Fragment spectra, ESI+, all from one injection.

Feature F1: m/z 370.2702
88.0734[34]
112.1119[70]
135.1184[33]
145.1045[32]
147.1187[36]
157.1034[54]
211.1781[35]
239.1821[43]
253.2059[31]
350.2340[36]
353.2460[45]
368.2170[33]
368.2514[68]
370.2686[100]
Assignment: The ion is C19H36N3O4+. This scan alone may not settle the call. Observed at 4.2 min.

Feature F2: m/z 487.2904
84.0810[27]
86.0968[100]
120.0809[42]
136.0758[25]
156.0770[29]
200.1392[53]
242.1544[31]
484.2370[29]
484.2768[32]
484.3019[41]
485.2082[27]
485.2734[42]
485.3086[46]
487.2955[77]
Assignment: Low-mass fragments fit 136.0758 C8H10NO+, 120.0809 C8H10N+, 86.0968 C5H12N+, 84.0810 C5H10N+. Often a marker: 136.0758 (tyrosine immonium), 120.0809 (phenylalanine immonium), 86.0968 (leucine or isoleucine immonium); isomers are possible. Observed at 3.3 min.

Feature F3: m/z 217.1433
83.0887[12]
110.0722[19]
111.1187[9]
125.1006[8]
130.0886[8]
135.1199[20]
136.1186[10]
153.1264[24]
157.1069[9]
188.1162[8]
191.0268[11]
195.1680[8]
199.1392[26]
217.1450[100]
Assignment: Likely formula C11H20O4 ([M+H]+, ion C11H21O4+). Observed at 4.3 min.

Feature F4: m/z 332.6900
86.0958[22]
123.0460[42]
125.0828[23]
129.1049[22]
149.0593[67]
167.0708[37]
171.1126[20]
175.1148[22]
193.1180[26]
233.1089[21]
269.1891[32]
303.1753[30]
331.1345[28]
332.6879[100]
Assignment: Low-mass fragments fit 86.0958 C5H12N+. Often a marker: 86.0958 (leucine or isoleucine immonium); isomers are possible. Observed at 4.1 min.

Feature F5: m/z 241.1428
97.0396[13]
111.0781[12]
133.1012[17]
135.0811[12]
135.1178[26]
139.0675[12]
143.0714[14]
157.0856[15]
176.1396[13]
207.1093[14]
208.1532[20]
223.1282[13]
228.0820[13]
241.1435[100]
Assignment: The ion is C13H21O4+. This scan alone may not settle the call. Observed at 3.0 min.

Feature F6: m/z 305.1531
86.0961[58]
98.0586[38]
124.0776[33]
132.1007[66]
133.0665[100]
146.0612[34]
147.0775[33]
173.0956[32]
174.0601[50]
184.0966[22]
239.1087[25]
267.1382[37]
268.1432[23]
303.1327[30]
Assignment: Low-mass fragments fit 86.0961 C5H12N+. Often a marker: 86.0961 (leucine or isoleucine immonium); isomers are possible. Observed at 3.1 min.

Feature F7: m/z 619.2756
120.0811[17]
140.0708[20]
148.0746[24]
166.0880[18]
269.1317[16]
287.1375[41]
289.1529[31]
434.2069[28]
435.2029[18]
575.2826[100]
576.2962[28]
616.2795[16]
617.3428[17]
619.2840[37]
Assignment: Likely formula C33H38N4O8 ([M+H]+, ion C33H39N4O8+). This scan alone may not settle the call. Observed at 4.3 min.
Chance of each structure for C33H38N4O8 [M+H]+: 0.13 C=CC1=C(C)C(Cc2[nH]c(C3c4[nH]c(CC5NC(=O)C(C)=C5CCO)c(C)c4C(=O)C3C(=O)O)c(CCC(=O)O)c2C)NC1=O (in silico); 0.87 other
Annotated peaks: m/z 120.0811 C8H10N+; m/z 140.0708 C7H10NO2+; m/z 148.0746 C7H8N4+•; m/z 269.1317 C21H17+; m/z 287.1375 C13H21NO6+•; m/z 434.2069 C25H28N3O4+

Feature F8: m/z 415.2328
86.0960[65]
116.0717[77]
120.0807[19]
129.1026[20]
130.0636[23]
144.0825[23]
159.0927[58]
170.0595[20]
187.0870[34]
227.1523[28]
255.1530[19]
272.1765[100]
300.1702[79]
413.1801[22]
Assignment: Ion formula probably C22H31N4O4+. Class: Carboxylic acids and derivatives. Observed at 2.8 min.
Chance of each structure for C22H30N4O4 [M+H]+: 0.19 CCC(C)C(NC(=O)C(N)Cc1c[nH]c2ccccc12)C(=O)N1CCCC1C(=O)O; 0.14 CC(C)CC(NC(=O)C(N)Cc1c[nH]c2ccccc12)C(=O)N1CCCC1C(=O)O; 0.13 CCC(C)C(N)C(=O)NC(Cc1c[nH]c2ccccc12)C(=O)N1CCCC1C(=O)O; 0.13 CC(C)CC(N)C(=O)NC(Cc1c[nH]c2ccccc12)C(=O)N1CCCC1C(=O)O; 0.41 other
Annotated peaks: m/z 86.0960 C5H12N+; m/z 120.0807 C8H10N+; m/z 129.1026 C6H13N2O+; m/z 159.0927 C10H11N2+; m/z 170.0595 C11H8NO+; m/z 187.0870 C11H11N2O+; m/z 272.1765 C16H22N3O+; m/z 300.1702 C17H22N3O2+

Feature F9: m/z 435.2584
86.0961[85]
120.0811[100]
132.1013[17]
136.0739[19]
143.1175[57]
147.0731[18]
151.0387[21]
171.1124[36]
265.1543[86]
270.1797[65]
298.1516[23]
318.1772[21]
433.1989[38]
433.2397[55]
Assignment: Ion formula probably C20H36N4NaO5+. Another ion of the same compound would help confirm this. Observed at 3.2 min.
Annotated peaks: m/z 86.0961 C5H12N+; m/z 120.0811 C8H10N+; m/z 132.1013 C6H14NO2+; m/z 136.0739 C6H11NNaO+; m/z 143.1175 C7H15N2O+; m/z 151.0387 C8H7O3+; m/z 171.1124 C8H15N2O2+; m/z 265.1543 C14H21N2O3+; m/z 270.1797 C11H25N3NaO3+; m/z 318.1772 C15H25N3NaO3+

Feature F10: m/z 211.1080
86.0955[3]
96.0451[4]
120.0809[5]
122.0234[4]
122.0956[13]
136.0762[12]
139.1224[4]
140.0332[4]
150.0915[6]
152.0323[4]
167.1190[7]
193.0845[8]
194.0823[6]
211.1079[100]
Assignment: The ion is C10H15N2O3+. This scan alone may not settle the call. Observed at 1.9 min.
Chance of each structure for C10H14N2O3 [M+H]+: 0.16 NCCCCn1c(C=O)ccc1C(=O)O (in silico); 0.84 other
Annotated peaks: m/z 86.0955 C5H12N+; m/z 96.0451 C5H6NO+; m/z 120.0809 C8H10N+ loss of C2H5NO3; m/z 122.0234 C6H4NO2+ loss of C4H11NO; m/z 122.0956 C8H12N+ loss of C2H3NO3; m/z 136.0762 C8H10NO+ loss of C2H5NO2; m/z 139.1224 C8H15N2+ loss of C2O3; m/z 150.0915 C9H12NO+ loss of CH3NO2; m/z 194.0823 C10H12NO3+ loss of NH3; m/z 211.1079 C10H15N2O3+ precursor

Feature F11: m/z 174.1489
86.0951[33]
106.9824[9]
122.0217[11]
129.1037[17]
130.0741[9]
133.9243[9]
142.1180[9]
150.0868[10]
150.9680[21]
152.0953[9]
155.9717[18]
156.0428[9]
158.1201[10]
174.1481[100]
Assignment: Likely formula C9H19NO2 ([M+H]+, ion C9H20NO2+). Observed at 1.0 min.

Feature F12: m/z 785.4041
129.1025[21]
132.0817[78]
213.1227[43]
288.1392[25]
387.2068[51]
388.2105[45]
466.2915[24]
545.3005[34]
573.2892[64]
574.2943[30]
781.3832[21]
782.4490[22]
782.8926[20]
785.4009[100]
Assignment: Low-mass fragments fit 132.0817 C9H10N+, 129.1025 C6H13N2O+. Observed at 3.5 min.

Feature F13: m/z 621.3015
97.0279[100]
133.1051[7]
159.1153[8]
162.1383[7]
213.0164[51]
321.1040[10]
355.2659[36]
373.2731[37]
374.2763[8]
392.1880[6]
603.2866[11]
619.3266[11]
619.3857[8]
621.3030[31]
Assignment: Unassigned. Observed at 4.4 min.

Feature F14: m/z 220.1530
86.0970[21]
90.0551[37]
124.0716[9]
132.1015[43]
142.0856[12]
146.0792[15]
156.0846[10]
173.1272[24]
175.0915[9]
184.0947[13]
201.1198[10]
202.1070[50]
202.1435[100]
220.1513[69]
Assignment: [M+H]+ of C10H21NO4; best candidate, uncertain: Miglustat, CCCCN1CC(O)C(O)C(O)C1CO. This scan alone may not settle the call. Observed at 1.4 min.
Chance of each structure for C10H21NO4 [M+H]+: 0.53 Miglustat, CCCCN1CC(O)C(O)C(O)C1CO; 0.04 2-(hydroxymethyl)-5-(1-hydroxypentyl)pyrrolidine-3,4-diol, CCCCC(O)C1NC(CO)C(O)C1O; 0.03 2-butyl-6-(hydroxymethyl)piperidine-3,4,5-triol, CCCCC1NC(CO)C(O)C(O)C1O; 0.40 other
Annotated peaks: m/z 86.0970 C5H12N+; m/z 90.0551 C3H8NO2+; m/z 132.1015 C6H14NO2+ loss of C4H8O2; m/z 142.0856 C7H12NO2+ loss of C3H10O2; m/z 202.1435 C10H20NO3+ loss of H2O

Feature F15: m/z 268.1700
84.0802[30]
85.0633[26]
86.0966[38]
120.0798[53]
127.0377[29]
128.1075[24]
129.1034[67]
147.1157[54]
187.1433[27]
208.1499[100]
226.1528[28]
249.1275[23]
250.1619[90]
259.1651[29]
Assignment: Mass differences fit C2H4O2 to 208.1499. Low-mass fragments fit 86.0966 C5H12N+, 84.0802 C5H10N+. Often a marker: 86.0966 (leucine or isoleucine immonium), 84.0802 (lysine or pipecolate immonium); isomers are possible. Observed at 2.5 min.

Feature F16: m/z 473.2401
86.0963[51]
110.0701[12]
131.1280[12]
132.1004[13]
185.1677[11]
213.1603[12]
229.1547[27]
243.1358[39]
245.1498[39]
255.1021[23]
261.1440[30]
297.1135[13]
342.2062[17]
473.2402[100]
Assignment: Low-mass fragments fit 86.0963 C5H12N+. Often a marker: 86.0963 (leucine or isoleucine immonium); isomers are possible. Observed at 2.9 min.

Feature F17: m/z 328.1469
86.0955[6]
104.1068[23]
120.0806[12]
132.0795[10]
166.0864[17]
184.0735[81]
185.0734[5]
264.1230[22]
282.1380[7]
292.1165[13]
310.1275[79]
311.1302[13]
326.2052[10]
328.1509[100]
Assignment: Low-mass fragments fit 120.0806 C8H10N+, 104.1068 C5H14NO+. Often a marker: 120.0806 (phenylalanine immonium), 104.1068 (choline); isomers are possible. Observed at 1.4 min.

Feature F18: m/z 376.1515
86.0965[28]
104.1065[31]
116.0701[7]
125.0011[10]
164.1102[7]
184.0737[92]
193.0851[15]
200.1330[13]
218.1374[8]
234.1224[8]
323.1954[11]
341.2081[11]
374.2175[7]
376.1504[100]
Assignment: Low-mass fragments fit 116.0701 C5H10NO2+, 104.1065 C5H14NO+, 86.0965 C5H12N+. Often a marker: 104.1065 (choline); isomers are possible. Observed at 2.2 min.

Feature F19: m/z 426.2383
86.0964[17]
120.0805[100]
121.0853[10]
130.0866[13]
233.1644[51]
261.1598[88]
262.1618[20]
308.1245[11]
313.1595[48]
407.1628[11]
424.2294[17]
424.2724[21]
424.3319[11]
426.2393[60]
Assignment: Likely formula C24H31N3O4 ([M+H]+, ion C24H32N3O4+). Observed at 3.5 min.
Chance of each structure for C24H31N3O4 [M+H]+: 0.20 Phe-Leu-Phe, CC(C)CC(NC(=O)C(N)Cc1ccccc1)C(=O)NC(Cc1ccccc1)C(=O)O; 0.12 Phe-Ile-Phe, CCC(C)C(NC(=O)C(N)Cc1ccccc1)C(=O)NC(Cc1ccccc1)C(=O)O; 0.09 Leu-Phe-Phe, CC(C)CC(N)C(=O)NC(Cc1ccccc1)C(=O)NC(Cc1ccccc1)C(=O)O; 0.07 Phe-Phe-Leu, CC(C)CC(NC(=O)C(Cc1ccccc1)NC(=O)C(N)Cc1ccccc1)C(=O)O; 0.04 Ile-Phe-Phe, CCC(C)C(N)C(=O)NC(Cc1ccccc1)C(=O)NC(Cc1ccccc1)C(=O)O; 0.48 other
Annotated peaks: m/z 86.0964 C5H12N+; m/z 120.0805 C8H10N+; m/z 130.0866 C6H12NO2+; m/z 233.1644 C14H21N2O+; m/z 261.1598 C15H21N2O2+; m/z 313.1595 C23H21O+; m/z 426.2393 C24H32N3O4+ precursor

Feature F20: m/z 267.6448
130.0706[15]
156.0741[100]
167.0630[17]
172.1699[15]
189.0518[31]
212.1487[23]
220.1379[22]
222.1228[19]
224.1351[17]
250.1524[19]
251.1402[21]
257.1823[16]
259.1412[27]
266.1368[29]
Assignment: No annotation. Observed at 3.3 min.

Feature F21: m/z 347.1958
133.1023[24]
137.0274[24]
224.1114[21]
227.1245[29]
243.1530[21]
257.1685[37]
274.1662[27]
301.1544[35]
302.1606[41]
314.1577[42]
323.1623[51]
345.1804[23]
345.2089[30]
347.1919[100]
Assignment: Mass differences fit C2H6O to 301.1544. Observed at 4.4 min.

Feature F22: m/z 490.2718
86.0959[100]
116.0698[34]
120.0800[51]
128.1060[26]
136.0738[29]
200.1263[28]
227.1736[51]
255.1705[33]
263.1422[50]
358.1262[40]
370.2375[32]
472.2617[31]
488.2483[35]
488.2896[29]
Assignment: Mass differences fit H2O to 472.2617. Low-mass fragments fit 120.0800 C8H10N+, 116.0698 C5H10NO2+, 86.0959 C5H12N+. Often a marker: 120.0800 (phenylalanine immonium), 86.0959 (leucine or isoleucine immonium); isomers are possible. Observed at 3.0 min.

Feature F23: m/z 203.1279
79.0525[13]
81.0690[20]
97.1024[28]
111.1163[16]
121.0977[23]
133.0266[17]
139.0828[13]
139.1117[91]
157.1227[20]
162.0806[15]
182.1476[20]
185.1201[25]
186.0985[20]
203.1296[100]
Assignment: Mass differences fit CH2O2 to 157.1227, CH2O2 + H2O to 139.1117. Low-mass fragments fit 157.1227 C9H17O2+, 111.1163 C8H15+. Observed at 3.7 min.

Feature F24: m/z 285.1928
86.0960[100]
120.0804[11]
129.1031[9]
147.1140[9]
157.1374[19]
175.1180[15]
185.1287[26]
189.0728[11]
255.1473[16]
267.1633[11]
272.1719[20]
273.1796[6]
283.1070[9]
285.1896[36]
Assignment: Low-mass fragments fit 129.1031 C6H13N2O+, 120.0804 C8H10N+, 86.0960 C5H12N+. Often a marker: 86.0960 (leucine or isoleucine immonium); isomers are possible. Observed at 2.3 min.

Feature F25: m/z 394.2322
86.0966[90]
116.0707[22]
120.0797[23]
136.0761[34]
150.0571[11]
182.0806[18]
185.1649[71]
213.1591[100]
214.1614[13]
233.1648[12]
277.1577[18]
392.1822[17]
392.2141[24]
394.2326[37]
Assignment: Tentatively Val-Ile-Tyr, CCC(C)C(NC(=O)C(N)C(C)C)C(=O)NC(Cc1ccc(O)cc1)C(=O)O or a related isomer (C20H31N3O5, [M+H]+). Class: Polypeptides. Observed at 2.2 min.
Annotated peaks: m/z 86.0966 C5H12N+; m/z 116.0707 C5H10NO2+; m/z 136.0761 C8H10NO+; m/z 182.0806 C9H12NO3+; m/z 185.1649 C10H21N2O+; m/z 213.1591 C11H21N2O2+; m/z 233.1648 C14H21N2O+; m/z 277.1577 C18H19N3+•; m/z 394.2326 C20H32N3O5+ precursor

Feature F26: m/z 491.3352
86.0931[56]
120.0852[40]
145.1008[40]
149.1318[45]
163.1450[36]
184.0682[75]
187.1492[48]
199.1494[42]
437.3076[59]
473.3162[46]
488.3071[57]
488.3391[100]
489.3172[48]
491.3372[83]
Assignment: Ion formula probably C29H47O6+. This scan alone may not settle the call. Some main peaks are unassigned, so the spectrum may be mixed. Observed at 4.0 min.

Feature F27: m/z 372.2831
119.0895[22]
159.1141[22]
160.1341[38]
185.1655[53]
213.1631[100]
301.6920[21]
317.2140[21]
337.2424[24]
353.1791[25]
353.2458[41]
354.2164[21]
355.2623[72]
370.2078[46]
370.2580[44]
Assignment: Low-mass fragments fit 160.1341 C8H18NO2+. Observed at 4.1 min.

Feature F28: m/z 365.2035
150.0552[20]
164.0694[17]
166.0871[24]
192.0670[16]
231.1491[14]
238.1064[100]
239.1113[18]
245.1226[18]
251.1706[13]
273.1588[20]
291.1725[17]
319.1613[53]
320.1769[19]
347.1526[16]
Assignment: Mass differences fit C2H6O to 319.1613. Low-mass fragments fit 166.0871 C9H12NO2+. Ranked ion formulas (unconfirmed): C14H29N4O7+, score 0.08. Observed at 3.9 min.

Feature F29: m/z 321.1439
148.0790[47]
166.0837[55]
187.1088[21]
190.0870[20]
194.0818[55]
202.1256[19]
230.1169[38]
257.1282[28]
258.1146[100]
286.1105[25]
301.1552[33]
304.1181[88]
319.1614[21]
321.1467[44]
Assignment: Ion formula probably C16H21N2O5+. Observed at 3.6 min.

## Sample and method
Source: Mus musculus
Acquired on: maXis
Sample: health: TGFbrko; method: reverse phase C18, ESI positive, maXis Impact HD; time: 2-3 months; strain: FVB; material: feces; antibiotics: none; extract: ethanol-water (9:1); treatment: normal chow diet
Dataset: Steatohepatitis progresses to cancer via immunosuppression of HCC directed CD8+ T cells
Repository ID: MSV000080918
